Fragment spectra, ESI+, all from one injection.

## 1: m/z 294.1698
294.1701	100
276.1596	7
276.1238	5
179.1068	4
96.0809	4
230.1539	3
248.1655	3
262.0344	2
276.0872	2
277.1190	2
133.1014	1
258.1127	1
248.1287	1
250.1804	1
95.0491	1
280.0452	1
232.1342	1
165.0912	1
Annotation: By mass alone: 165.0912 C10H13O2+, 133.1014 C10H13+, 96.0809 C6H10N+, 95.0491 C6H7O+. Retention time: 168 s.

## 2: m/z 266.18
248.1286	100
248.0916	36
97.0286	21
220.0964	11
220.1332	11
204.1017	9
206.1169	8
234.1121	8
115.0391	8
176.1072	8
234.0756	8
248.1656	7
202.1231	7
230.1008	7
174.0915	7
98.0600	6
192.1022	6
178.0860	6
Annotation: Unknown. Retention time: 168 s.

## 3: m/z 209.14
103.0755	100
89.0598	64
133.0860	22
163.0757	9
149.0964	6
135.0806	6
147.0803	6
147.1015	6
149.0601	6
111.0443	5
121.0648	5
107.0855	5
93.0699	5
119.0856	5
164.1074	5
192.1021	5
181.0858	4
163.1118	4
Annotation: By mass alone: 149.0964 C10H13O+, 135.0806 C9H11O+, 133.0860 C6H13O3+, 103.0755 C5H11O2+, 89.0598 C4H9O2+. Possible markers: 133.0860 (polyethylene glycol unit), 89.0598 (polyethylene glycol unit). Retention time: 168 s.

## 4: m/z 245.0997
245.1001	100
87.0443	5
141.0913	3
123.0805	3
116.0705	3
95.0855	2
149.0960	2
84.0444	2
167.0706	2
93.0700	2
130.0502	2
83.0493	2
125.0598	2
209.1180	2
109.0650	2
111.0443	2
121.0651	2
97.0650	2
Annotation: By mass alone: 116.0705 C5H10NO2+, 95.0855 C7H11+, 93.0700 C7H9+, 87.0443 C4H7O2+, 84.0444 C4H6NO+. Possible markers: 84.0444 (glutamate or glutamine fragment). Retention time: 169 s.

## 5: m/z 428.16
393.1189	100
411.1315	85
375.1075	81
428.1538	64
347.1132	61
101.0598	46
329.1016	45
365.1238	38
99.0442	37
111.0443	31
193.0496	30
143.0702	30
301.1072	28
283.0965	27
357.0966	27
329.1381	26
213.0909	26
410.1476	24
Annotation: Likely metal adduct ion. A better scan would help confirm this. Retention time: 169 s.

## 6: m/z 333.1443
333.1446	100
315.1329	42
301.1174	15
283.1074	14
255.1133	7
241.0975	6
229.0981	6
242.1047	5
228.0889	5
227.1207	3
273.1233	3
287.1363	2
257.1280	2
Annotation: Not annotated. Retention time: 170 s.

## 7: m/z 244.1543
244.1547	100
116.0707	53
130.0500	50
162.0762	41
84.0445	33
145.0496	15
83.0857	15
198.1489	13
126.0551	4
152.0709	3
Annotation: By mass alone: 162.0762 C6H12NO4+, 145.0496 C6H9O4+, 130.0500 C5H8NO3+, 116.0707 C5H10NO2+, 84.0445 C4H6NO+. Possible markers: 84.0445 (glutamate or glutamine fragment). Retention time: 171 s.

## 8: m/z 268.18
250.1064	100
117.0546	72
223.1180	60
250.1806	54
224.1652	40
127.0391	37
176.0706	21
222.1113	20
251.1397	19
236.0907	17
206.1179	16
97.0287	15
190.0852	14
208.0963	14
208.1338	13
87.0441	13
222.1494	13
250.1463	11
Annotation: Not annotated. Retention time: 171 s.

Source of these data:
Source given for the study: environmental samples
Instrument: Q Exactive
Preparation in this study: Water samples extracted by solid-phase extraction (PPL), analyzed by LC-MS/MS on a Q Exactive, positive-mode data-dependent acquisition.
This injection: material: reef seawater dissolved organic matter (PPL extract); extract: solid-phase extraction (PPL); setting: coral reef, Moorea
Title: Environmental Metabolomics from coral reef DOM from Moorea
